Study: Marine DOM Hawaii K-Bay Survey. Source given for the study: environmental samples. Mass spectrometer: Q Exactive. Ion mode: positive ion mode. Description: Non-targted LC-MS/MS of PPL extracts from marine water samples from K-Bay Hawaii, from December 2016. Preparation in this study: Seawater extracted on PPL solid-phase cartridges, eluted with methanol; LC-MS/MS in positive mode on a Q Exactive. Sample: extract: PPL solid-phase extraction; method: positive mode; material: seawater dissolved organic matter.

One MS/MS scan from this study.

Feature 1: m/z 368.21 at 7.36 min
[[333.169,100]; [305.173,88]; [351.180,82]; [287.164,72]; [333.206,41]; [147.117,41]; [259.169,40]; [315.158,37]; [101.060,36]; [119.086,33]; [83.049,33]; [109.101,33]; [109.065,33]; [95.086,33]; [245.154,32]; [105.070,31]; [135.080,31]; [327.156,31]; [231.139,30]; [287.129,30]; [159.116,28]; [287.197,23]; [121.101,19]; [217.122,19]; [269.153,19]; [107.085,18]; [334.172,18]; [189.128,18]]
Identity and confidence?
Low-mass fragments fit 147.117 C11H15+, 121.101 C9H13+, 119.086 C9H11+, 109.101 C8H13+, 109.065 C7H9O+, 107.085 C8H11+, 105.070 C8H9+, 95.086 C7H11+, 83.049 C5H7O+.
